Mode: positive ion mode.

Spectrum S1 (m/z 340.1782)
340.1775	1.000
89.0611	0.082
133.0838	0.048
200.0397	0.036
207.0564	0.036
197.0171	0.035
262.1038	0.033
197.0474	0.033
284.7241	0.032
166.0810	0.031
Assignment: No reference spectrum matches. No formula scored well. Eluted at 2.0 min.

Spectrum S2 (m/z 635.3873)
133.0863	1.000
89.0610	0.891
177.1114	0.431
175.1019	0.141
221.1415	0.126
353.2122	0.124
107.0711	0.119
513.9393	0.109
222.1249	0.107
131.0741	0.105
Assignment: Likely HO-PEG14-OH, OCCOCCOCCOCCOCCOCCOCCOCCOCCOCCOCCOCCOCCOCCO (C28H58O15, [M+H]+). This scan alone may not settle the call. (p = 0.73). Eluted at 2.0 min.
Candidates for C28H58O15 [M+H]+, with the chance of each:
HO-PEG14-OH, OCCOCCOCCOCCOCCOCCOCCOCCOCCOCCOCCOCCOCCOCCO: 0.73
something else: 0.27

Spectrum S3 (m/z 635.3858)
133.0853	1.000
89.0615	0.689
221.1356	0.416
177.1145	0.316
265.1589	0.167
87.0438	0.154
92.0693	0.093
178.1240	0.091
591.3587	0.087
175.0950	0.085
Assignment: Ion formula probably C28H59O15+. This scan alone may not settle the call. Much of the strong signal is not assigned to this ion. Eluted at 2.0 min.

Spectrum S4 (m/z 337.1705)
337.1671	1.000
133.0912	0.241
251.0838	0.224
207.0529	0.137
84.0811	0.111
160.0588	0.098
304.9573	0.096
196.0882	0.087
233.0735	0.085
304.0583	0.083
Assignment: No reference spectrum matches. No formula scored well. Fragments with one fitting formula: 84.0811 C5H10N+. Commonly read as 84.0811 (lysine or pipecolate immonium), though other structures fit. Eluted at 2.0 min.

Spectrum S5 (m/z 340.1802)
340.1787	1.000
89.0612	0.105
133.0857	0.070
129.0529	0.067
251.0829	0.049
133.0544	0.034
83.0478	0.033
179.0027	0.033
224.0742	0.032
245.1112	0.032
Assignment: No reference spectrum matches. No formula scored well. Eluted at 2.1 min.

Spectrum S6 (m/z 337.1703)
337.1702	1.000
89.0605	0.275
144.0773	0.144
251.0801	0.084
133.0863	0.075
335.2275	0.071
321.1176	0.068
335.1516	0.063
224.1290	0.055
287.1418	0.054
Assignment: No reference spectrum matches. No formula scored well. Fragments with one fitting formula: 133.0863 C6H13O3+, 89.0605 C4H9O2+. Commonly read as 133.0863 (polyethylene glycol unit), 89.0605 (polyethylene glycol unit), though other structures fit. Eluted at 2.1 min.

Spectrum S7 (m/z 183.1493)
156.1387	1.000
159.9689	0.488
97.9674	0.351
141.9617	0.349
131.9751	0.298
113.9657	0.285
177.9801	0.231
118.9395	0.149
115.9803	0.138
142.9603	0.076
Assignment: C10H19N2O+; most likely C10H18N2O as [M+H]+. No structure assigned. Much of the strong signal is not assigned to this ion. Eluted at 2.1 min.

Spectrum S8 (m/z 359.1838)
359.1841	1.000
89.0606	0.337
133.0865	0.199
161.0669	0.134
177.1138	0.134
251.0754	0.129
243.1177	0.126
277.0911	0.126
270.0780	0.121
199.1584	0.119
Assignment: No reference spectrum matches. No formula scored well. Fragments with one fitting formula: 133.0865 C6H13O3+, 89.0606 C4H9O2+. Commonly read as 133.0865 (polyethylene glycol unit), 89.0606 (polyethylene glycol unit), though other structures fit. Eluted at 2.2 min.

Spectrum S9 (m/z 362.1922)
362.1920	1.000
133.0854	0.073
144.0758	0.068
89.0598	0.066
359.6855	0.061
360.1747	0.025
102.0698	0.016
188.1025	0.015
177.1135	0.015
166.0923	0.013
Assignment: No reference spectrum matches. No formula scored well. Fragments with one fitting formula: 89.0598 C4H9O2+. Commonly read as 89.0598 (polyethylene glycol unit), though other structures fit. Eluted at 2.2 min.

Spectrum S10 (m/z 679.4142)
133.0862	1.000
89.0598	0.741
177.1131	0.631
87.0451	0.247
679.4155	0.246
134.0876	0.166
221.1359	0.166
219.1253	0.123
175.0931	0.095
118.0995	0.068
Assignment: Likely HO-PEG15-OH, OCCOCCOCCOCCOCCOCCOCCOCCOCCOCCOCCOCCOCCOCCOCCO (C30H62O16, [M+H]+). This scan alone may not settle the call. (p = 0.76). Eluted at 2.2 min.
Candidates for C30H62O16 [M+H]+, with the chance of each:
HO-PEG15-OH, OCCOCCOCCOCCOCCOCCOCCOCCOCCOCCOCCOCCOCCOCCOCCO: 0.76
something else: 0.24

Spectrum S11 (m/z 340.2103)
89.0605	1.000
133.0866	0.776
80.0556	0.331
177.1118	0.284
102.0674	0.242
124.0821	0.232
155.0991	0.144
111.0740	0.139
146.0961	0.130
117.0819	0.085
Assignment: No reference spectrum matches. No formula scored well. Fragments with one fitting formula: 146.0961 C10H12N+, 133.0866 C6H13O3+, 89.0605 C4H9O2+. Commonly read as 133.0866 (polyethylene glycol unit), 89.0605 (polyethylene glycol unit), though other structures fit. Eluted at 2.2 min.

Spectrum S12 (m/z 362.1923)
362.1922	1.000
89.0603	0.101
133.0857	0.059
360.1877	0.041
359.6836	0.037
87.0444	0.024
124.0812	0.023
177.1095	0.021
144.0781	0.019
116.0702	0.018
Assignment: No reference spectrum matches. No formula scored well. Fragments with one fitting formula: 116.0702 C5H10NO2+, 89.0603 C4H9O2+, 87.0444 C4H7O2+. Commonly read as 89.0603 (polyethylene glycol unit), though other structures fit. Eluted at 2.2 min.

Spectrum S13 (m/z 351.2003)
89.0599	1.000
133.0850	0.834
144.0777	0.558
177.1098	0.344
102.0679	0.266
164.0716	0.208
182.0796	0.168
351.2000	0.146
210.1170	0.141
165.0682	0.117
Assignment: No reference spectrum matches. No formula scored well. Fragments with one fitting formula: 89.0599 C4H9O2+. Commonly read as 89.0599 (polyethylene glycol unit), though other structures fit. Eluted at 2.2 min.

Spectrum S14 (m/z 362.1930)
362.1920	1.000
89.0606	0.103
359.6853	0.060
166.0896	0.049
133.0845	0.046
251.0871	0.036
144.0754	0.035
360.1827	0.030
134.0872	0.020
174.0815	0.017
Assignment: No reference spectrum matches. No formula scored well. Eluted at 2.2 min.

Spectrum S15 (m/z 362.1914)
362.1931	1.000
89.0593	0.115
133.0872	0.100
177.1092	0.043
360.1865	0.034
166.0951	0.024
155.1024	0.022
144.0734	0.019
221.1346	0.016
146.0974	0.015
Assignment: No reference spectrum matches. No formula scored well. Fragments with one fitting formula: 89.0593 C4H9O2+. Commonly read as 89.0593 (polyethylene glycol unit), though other structures fit. Eluted at 2.3 min.

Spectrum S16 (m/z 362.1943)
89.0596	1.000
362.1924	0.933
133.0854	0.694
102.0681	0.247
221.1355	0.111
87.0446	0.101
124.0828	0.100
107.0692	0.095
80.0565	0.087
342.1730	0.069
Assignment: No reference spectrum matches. No formula scored well. Fragments with one fitting formula: 89.0596 C4H9O2+, 87.0446 C4H7O2+. Commonly read as 89.0596 (polyethylene glycol unit), though other structures fit. Eluted at 2.3 min.

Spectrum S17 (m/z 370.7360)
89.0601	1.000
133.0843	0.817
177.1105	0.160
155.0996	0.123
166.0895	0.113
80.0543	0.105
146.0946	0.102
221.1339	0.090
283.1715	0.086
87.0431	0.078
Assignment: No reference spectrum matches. No formula scored well. Fragments with one fitting formula: 89.0601 C4H9O2+. Commonly read as 89.0601 (polyethylene glycol unit), though other structures fit. Eluted at 2.3 min.

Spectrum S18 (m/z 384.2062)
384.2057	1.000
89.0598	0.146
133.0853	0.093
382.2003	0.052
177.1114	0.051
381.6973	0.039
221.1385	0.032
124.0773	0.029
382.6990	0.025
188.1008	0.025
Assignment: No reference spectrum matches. No formula scored well. Fragments with one fitting formula: 89.0598 C4H9O2+. Commonly read as 89.0598 (polyethylene glycol unit), though other structures fit. Eluted at 2.3 min.

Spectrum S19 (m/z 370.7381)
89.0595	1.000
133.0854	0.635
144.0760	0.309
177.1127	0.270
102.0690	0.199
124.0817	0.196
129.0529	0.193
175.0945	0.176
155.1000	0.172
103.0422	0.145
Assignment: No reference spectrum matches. No formula scored well. Fragments with one fitting formula: 89.0595 C4H9O2+. Commonly read as 89.0595 (polyethylene glycol unit), though other structures fit. Eluted at 2.3 min.

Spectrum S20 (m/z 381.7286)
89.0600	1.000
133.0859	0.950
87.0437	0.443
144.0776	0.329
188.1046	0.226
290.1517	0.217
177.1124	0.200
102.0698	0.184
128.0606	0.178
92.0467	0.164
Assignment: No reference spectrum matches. No formula scored well. Fragments with one fitting formula: 133.0859 C6H13O3+, 89.0600 C4H9O2+, 87.0437 C4H7O2+. Commonly read as 133.0859 (polyethylene glycol unit), 89.0600 (polyethylene glycol unit), though other structures fit. Eluted at 2.3 min.

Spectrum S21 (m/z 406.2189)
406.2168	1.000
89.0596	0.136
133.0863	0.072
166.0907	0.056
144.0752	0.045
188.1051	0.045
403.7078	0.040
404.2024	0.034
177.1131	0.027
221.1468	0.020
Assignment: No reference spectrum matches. No formula scored well. Fragments with one fitting formula: 133.0863 C6H13O3+, 89.0596 C4H9O2+. Commonly read as 133.0863 (polyethylene glycol unit), 89.0596 (polyethylene glycol unit), though other structures fit. Eluted at 2.4 min.

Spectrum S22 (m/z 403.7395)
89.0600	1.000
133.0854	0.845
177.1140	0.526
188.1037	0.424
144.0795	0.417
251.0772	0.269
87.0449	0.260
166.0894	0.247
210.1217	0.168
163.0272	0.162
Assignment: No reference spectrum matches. No formula scored well. Fragments with one fitting formula: 89.0600 C4H9O2+, 87.0449 C4H7O2+. Commonly read as 89.0600 (polyethylene glycol unit), though other structures fit. Eluted at 2.4 min.

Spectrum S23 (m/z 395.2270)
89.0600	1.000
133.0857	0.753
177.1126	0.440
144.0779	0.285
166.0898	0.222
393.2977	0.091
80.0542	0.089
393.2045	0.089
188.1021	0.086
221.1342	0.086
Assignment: Probably not a sample metabolite as such: magnesium adduct ion, MgC18H33N3O5+. (p = 0.52). Eluted at 2.4 min.

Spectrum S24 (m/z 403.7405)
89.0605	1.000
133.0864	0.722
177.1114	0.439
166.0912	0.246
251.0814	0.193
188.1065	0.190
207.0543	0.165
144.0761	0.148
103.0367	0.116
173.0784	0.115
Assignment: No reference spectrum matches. No formula scored well. Fragments with one fitting formula: 144.0761 C5H10N3O2+, 133.0864 C6H13O3+, 89.0605 C4H9O2+. Commonly read as 133.0864 (polyethylene glycol unit), 89.0605 (polyethylene glycol unit), though other structures fit. Eluted at 2.4 min.

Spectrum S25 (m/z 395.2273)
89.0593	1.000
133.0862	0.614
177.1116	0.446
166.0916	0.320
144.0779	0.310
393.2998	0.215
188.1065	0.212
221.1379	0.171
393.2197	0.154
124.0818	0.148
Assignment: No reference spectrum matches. No formula scored well. Fragments with one fitting formula: 133.0862 C6H13O3+, 89.0593 C4H9O2+. Commonly read as 133.0862 (polyethylene glycol unit), 89.0593 (polyethylene glycol unit), though other structures fit. Eluted at 2.4 min.

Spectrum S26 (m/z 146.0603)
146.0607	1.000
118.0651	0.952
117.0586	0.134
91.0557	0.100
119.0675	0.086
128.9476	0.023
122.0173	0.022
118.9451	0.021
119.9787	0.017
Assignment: Composition C9H8NO+; not identified further. This scan alone may not settle the call. (p = 0.98). Eluted at 2.4 min.

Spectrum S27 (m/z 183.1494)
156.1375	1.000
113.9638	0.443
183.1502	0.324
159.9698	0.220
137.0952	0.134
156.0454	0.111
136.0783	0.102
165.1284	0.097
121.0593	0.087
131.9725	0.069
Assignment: Composition C10H19N2O+; not identified further. This scan alone may not settle the call. Eluted at 2.4 min.

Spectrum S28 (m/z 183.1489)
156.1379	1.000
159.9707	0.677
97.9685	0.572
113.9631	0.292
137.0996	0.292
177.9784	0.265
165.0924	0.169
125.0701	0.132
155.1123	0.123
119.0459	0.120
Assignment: Composition C10H19N2O+; not identified further. This scan alone may not settle the call. Much of the strong signal is not assigned to this ion. Eluted at 2.4 min.

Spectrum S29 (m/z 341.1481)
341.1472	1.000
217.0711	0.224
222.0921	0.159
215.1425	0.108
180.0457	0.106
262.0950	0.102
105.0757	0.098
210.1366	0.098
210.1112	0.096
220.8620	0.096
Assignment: Composition C17H22N2NaO4+; not identified further. Another ion of the same compound would help confirm this. Eluted at 2.5 min.

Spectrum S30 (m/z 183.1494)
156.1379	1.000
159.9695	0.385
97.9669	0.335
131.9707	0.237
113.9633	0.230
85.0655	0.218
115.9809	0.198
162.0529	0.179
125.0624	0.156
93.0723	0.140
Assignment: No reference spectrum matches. No formula scored well. Precursor loses HCN to 156.1379. Fragments with one fitting formula: 85.0655 C5H9O+. Eluted at 2.5 min.

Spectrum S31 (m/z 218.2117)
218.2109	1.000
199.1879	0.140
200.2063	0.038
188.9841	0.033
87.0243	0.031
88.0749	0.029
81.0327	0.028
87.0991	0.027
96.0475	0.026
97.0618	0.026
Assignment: Ion formula probably C12H28NO2+. This scan alone may not settle the call. Eluted at 2.5 min.

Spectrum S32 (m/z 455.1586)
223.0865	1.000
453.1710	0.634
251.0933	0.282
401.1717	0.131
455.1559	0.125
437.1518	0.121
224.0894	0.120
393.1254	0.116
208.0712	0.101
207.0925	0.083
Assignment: C22H24ClN6O3+; most likely C22H23ClN6O3 as [M+H]+. No structure assigned. Likely class: Azoles. This scan alone may not settle the call. (p = 0.76). Eluted at 2.5 min.
Candidates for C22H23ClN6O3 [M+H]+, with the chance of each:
CC(O)CC(O)c1nc(Cl)c(CO)n1Cc1ccc(-c2ccccc2-c2nn[nH]n2)cc1 (in silico): 0.12
something else: 0.88

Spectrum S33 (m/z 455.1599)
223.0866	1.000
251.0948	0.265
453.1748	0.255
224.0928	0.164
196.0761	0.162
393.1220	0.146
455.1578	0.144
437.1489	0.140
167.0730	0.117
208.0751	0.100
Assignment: C22H24ClN6O3+; most likely C22H23ClN6O3 as [M+H]+. No structure assigned. (p = 0.89). Eluted at 2.5 min.

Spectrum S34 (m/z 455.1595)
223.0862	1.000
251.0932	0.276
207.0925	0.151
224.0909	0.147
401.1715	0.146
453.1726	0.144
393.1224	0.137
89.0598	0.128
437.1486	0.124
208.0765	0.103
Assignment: C22H24ClN6O3+; most likely C22H23ClN6O3 as [M+H]+. No structure assigned. (p = 0.88). Eluted at 2.5 min.

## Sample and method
Source: Homo sapiens
Instrument: maXis
Preparation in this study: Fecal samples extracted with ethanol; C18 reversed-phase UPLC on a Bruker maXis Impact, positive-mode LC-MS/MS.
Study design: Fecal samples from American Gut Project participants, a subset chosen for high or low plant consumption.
Material: feces
Method: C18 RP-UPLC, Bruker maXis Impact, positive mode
Extract: ethanol
Project: AGP high/low plant consumption subset
Accession: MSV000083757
